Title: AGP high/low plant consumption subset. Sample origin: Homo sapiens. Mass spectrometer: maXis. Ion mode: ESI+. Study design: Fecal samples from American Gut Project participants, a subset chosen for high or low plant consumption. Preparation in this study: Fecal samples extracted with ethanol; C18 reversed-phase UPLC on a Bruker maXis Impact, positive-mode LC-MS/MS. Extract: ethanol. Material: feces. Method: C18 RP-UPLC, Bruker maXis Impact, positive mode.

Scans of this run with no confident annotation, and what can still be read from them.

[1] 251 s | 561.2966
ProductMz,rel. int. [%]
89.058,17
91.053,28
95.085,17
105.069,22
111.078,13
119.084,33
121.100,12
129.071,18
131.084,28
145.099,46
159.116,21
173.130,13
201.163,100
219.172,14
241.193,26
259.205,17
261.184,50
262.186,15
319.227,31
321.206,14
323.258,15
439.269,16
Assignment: Low-mass fragments fit 159.116 C12H15+, 145.099 C11H13+, 131.084 C10H11+, 121.100 C9H13+, 105.069 C8H9+, 95.085 C7H11+, 91.053 C7H7+.

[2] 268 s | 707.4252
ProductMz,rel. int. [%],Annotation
85.099,14,
89.058,75,C4H9O2+
117.092,11,
124.989,11,C2H5O4S+
131.072,9,
133.085,100,C6H13O3+
145.099,11,
177.110,61,C8H17O4+
213.219,10,C14H29O+
221.141,19,
227.180,21,
257.249,46,
265.164,17,C12H25O6+
301.273,22,C18H37O3+
309.192,9,
371.166,11,
459.276,20,C20H43O11+
587.412,14,
606.420,10,
607.431,9,
627.471,54,
628.467,19,
Assignment: Ion C32H67O14S+, likely [M+H]+ of C32H66O14S; structure open. Class: Organic sulfuric acids and derivatives. (p = 0.79).
Possible structures for C32H66O14S [M+H]+ (probability): 30% CCCCCCCCCCCCOCCOCCOCCOCCOCCOCCOCCOCCOCCOCCOS(=O)(=O)O | 70% something else

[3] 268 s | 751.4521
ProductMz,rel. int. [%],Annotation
85.101,11,C6H13+
89.058,86,C4H9O2+
90.061,11,
117.088,10,
133.085,88,C6H13O3+
169.193,11,C12H25+
177.112,61,C8H17O4+
213.219,20,C14H29O+
221.137,19,C10H21O5+
257.250,42,
265.166,14,
301.272,20,C18H37O3+
309.188,14,C14H29O7+
313.213,10,C21H29O2+
503.304,18,C22H47O12+
573.305,13,C25H49O14+
631.442,29,
633.334,10,
650.453,24,
651.452,14,
671.494,100,
672.493,32,
Assignment: Best ion formula, uncertain: C34H71O15S+. (p = 0.70).
Possible structures for C34H70O15S [M+H]+ (probability): 43% CCCCCCCCCCCCOCCOCCOCCOCCOCCOCCOCCOCCOCCOCCOCCOS(=O)(=O)O | 57% something else

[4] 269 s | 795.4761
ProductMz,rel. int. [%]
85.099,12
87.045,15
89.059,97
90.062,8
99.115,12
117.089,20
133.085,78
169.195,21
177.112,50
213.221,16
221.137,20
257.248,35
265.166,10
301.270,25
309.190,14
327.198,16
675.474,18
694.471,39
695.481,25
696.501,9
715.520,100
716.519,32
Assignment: Low-mass fragments fit 169.195 C12H25+, 133.085 C6H13O3+, 89.059 C4H9O2+.

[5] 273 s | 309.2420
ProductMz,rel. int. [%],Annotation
79.056,11,
81.069,51,C6H9+
83.083,23,
89.059,13,
91.054,23,C7H7+
93.069,23,C7H9+
94.070,8,
95.085,100,C7H11+
98.983,8,
107.082,22,
109.100,27,C8H13+
119.084,9,C9H11+
121.099,34,
123.116,9,C9H15+
133.107,14,
135.118,22,
136.117,10,
149.133,24,
151.095,13,
231.211,8,
249.227,9,
264.195,7,
Assignment: Composition C19H33O3+; not identified further. A better scan would help confirm this. (p = 0.98).
Possible structures for C19H34O4 [M+H-H2O]+ (probability): 10% Avocadyne Acetate, C#CCCCCCCCCCCCC(O)CC(O)COC(C)=O | 90% something else

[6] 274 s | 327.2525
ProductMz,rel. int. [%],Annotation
79.053,32,C6H7+
81.068,100,C6H9+
82.071,10,
83.085,16,C6H11+
91.053,16,
93.069,55,C7H9+
95.085,77,C7H11+
97.064,9,C6H9O+
107.086,23,C8H11+
109.100,60,C8H13+
119.087,10,
121.100,43,C9H13+
123.115,15,
135.116,31,C10H15+
149.132,24,C11H17+
152.061,10,
178.079,8,
223.075,9,
231.210,13,C17H27+ loss of C2H8O4
249.219,15,C17H29O+ loss of C2H6O3
251.070,12,
291.228,10,
Assignment: Ion C19H35O4+, likely [M+H]+ of C19H34O4; structure open. Class: Fatty Acyls. (p = 0.80).
Possible structures for C19H34O4 [M+H]+ (probability): 30% Avocadyne Acetate, C#CCCCCCCCCCCCC(O)CC(O)COC(C)=O | 5% 1,2-dihydroxyheptadec-16-yn-4-yl acetate, C#CCCCCCCCCCCCC(CC(O)CO)OC(C)=O | 65% something else

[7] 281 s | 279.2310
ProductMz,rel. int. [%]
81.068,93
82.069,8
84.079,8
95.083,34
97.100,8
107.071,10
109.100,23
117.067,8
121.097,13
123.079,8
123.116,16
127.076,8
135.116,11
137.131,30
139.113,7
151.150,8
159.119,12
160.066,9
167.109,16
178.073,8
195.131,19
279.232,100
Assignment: Low-mass fragments fit 137.131 C10H17+, 135.116 C10H15+, 123.116 C9H15+, 109.100 C8H13+, 97.100 C7H13+.

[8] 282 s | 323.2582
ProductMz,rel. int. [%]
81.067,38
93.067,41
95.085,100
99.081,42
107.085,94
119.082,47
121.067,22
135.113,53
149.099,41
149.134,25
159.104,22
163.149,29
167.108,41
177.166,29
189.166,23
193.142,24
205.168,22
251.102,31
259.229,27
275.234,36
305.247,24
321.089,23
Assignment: Composition C20H35O3+; not identified further. Much of the strong signal is not assigned to this ion.

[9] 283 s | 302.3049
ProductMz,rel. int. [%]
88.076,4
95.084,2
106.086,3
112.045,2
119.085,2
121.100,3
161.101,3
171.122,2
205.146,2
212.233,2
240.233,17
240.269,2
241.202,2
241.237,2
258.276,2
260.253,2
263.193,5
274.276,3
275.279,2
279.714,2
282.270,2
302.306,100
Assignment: Low-mass fragments fit 106.086 C4H12NO2+, 95.084 C7H11+, 88.076 C4H10NO+.

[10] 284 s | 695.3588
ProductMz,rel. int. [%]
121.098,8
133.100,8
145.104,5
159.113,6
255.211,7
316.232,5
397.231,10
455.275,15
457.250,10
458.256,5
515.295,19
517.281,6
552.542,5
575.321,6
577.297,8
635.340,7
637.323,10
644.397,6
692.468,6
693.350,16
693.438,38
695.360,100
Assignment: Neutral losses: C6H12O6 to 515.295. Low-mass fragments fit 133.100 C10H13+.

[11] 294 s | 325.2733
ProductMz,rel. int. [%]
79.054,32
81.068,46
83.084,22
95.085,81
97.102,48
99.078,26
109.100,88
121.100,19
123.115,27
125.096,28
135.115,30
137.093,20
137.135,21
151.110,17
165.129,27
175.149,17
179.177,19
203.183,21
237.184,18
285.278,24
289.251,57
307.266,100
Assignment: Composition C20H37O3+; not identified further.

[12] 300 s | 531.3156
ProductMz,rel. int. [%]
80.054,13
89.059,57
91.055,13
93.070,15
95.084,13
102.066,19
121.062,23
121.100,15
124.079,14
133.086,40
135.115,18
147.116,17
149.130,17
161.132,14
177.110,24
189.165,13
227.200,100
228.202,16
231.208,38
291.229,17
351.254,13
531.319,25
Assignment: Low-mass fragments fit 161.132 C12H17+, 147.116 C11H15+, 135.115 C10H15+, 133.086 C6H13O3+, 121.100 C9H13+, 89.059 C4H9O2+.

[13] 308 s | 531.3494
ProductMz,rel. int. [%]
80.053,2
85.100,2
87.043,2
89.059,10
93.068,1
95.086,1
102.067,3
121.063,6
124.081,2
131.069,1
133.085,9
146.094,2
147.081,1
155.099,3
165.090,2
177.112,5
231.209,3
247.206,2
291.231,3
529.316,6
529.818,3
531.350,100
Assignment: Low-mass fragments fit 133.085 C6H13O3+, 95.086 C7H11+, 89.059 C4H9O2+, 87.043 C4H7O2+, 85.100 C6H13+.

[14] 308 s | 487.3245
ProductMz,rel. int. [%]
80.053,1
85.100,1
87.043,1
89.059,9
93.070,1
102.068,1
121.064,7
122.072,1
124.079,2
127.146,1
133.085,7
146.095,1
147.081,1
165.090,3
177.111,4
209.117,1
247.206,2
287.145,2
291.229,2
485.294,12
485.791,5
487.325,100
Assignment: Low-mass fragments fit 146.095 C10H12N+, 133.085 C6H13O3+, 93.070 C7H9+, 89.059 C4H9O2+, 87.043 C4H7O2+, 85.100 C6H13+.

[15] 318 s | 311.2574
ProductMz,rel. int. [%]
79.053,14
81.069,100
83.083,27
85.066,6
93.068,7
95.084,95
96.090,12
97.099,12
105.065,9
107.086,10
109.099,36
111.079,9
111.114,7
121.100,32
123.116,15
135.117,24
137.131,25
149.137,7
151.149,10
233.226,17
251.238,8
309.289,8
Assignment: Composition C19H35O3+; not identified further. A better scan would help confirm this. Much of the strong signal is not assigned to this ion.
